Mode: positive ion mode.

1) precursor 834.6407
strong (>30%): 184.072
medium (5-30%): 777.558 775.524 653.541 652.590 650.600 [C41H80NO4+] 649.519 362.289 361.275 [C26H35N+•] 185.075 131.089
weak (<5%): 832.664 832.576 830.748 776.520 769.615 768.583 [C44H83NO7P+ loss of C5H6] 678.445 655.598 654.570 652.534 650.563 486.297 472.362 415.322 387.285 171.119 97.100 [C7H13+]
Annotation: Tentative composition C49H89NO7P+. RT 641 s.

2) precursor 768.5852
strong (>30%): 709.512 [C41H74O7P+ loss of C3H9N] 184.071
medium (5-30%): 768.585 [C44H83NO7P+ precursor] 710.515 563.535 [C37H71O3+] 146.980
weak (<5%): 711.518 585.520 [C39H69O3+] 564.545 185.076
Annotation: A weak lead: PC O-36:4, C44H82NO7P, [M+H]+. This scan alone may not settle the call. (p = 0.56). RT 674 s.

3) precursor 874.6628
strong (>30%): 184.071
medium (5-30%): 874.651 [C52H93NO7P+ precursor] 872.671 815.575 691.606 [C44H84O3P+] 209.118
weak (<5%): 742.559 693.628 688.571 [C43H79NO3P+] 518.483 171.102 146.983 [C4H4O4P+] 135.116 [C10H15+]
Annotation: A weak lead: PC O-44:7, C52H92NO7P, [M+H]+. This scan alone may not settle the call. (p = 0.68). RT 660 s.

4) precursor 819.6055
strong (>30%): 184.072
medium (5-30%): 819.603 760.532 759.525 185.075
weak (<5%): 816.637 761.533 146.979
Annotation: Likely the lipid PC O-40:7 (C48H84NO7P, [M+H]+). The selected precursor is its M+1 isotope peak. (p = 0.78). RT 600 s.

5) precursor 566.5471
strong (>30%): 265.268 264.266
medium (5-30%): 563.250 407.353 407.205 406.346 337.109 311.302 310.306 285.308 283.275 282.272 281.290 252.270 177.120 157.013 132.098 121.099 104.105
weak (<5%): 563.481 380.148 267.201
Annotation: The ion is C36H72NO3+. This scan alone may not settle the call. RT 661 s.

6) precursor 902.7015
strong (>30%): 184.073
medium (5-30%): 902.714 146.979
weak (<5%): 900.708 900.408 843.651 843.597 842.569 841.600 840.579 834.587 756.559 [C46H79NO5P+] 719.642 698.665 625.671 185.137 185.074 137.132 104.107
Annotation: Likely formula C54H96NO7P ([M+H]+, ion C54H97NO7P+). (p = 0.77). RT 613 s.

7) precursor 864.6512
strong (>30%): 184.072
medium (5-30%): 864.641 [C50H91NO8P+ precursor] 862.609 606.551 605.547 [C39H73O4+] 604.535 [C35H75NO4P+] 603.533 601.516 [C39H69O4+] 390.309 [C21H45NO3P+] 389.332 185.073 181.104 137.130 82.071
weak (<5%): 806.559 743.560 679.555 [C38H80O7P+] 630.585 533.302 450.189 423.337 315.259 208.929 161.098 121.101 [C9H13+] 118.083 111.113 109.101
Annotation: Likely the lipid PC 42:5 (C50H90NO8P, [M+H]+). This scan alone may not settle the call. (p = 0.81). RT 561 s.

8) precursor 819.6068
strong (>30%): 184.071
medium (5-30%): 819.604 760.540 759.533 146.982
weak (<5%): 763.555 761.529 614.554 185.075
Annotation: A weak lead: PC O-40:7, C48H84NO7P, [M+H]+. The selected precursor is its M+1 isotope peak. (p = 0.63). RT 630 s.

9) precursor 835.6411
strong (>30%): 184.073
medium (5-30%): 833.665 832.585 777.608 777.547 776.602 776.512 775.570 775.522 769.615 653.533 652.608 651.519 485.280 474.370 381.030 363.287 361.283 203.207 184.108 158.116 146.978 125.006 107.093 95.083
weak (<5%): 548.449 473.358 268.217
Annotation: Tentative composition C49H89NO7P+. RT 652 s.

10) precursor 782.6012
strong (>30%): 184.072
medium (5-30%): 389.304 361.271 [C23H37O3+]
weak (<5%): 723.513 642.578 641.586 639.573 387.289 363.286 362.274 337.272 [C21H37O3+] 185.073 146.981
Annotation: Tentative composition C45H85NO7P+. (p = 0.70). RT 584 s.

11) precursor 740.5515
strong (>30%): 184.072
medium (5-30%): 603.535 185.075 124.998 [C2H6O4P+]
weak (<5%): 740.556 [C42H79NO7P+ precursor] 683.493 682.486 681.484 378.280 361.272 186.095 146.979
Annotation: A weak lead: PC O-34:4, C42H78NO7P, [M+H]+. This scan alone may not settle the call. (p = 0.67). RT 630 s.

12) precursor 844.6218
strong (>30%): 184.074
medium (5-30%): 844.618 [C48H88NNaO7P+ precursor] 788.575 787.560 [C45H81NaO7P+ loss of C3H7N] 786.562 785.551 185.078 146.982 [C4H4O4P+]
weak (<5%): 842.636 842.595 841.649 787.631 783.523 665.630 656.563 641.594 638.556 599.523 556.284 317.317 309.317 293.138 250.261 186.079 136.040 125.131 105.072 86.093
Annotation: Tentative composition C48H88NNaO7P+. This scan alone may not settle the call. (p = 0.83). RT 621 s.

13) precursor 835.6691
strong (>30%): 184.072
medium (5-30%): 835.678 778.590 777.552 776.593 [C46H83NO6P+ loss of C3H9N] 774.564 693.617 651.529 528.351 365.156 361.268 201.164 184.152 177.159 [C8H21N2O2+] 146.985
weak (<5%): 832.511 831.550 815.589 777.729 774.508 691.608 653.548 475.377 408.195 398.333 363.304 342.320 185.069 [C11H9N2O+]
Annotation: Likely the lipid SM 44:5;O2 (C49H91N2O6P, [M+H]+). (p = 0.75). RT 646 s.

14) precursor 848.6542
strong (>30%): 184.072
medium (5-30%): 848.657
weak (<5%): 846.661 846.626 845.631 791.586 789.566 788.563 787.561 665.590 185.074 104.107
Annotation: Likely formula C50H90NO7P ([M+H]+, ion C50H91NO7P+). This scan alone may not settle the call. (p = 0.86). RT 645 s.

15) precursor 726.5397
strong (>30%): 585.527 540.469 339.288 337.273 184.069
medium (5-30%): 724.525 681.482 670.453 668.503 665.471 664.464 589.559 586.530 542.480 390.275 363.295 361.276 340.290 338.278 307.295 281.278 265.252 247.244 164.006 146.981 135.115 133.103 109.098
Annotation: Tentative composition C41H77NO7P+. RT 634 s.

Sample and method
Organism: Homo sapiens
Mass spectrometer: maXis
Clinical group: cystic fibrosis
Extract: ethyl acetate and methanol
Method: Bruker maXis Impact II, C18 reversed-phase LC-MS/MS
Material: sputum
Study: Longitudinal CF Sputum Samples
MassIVE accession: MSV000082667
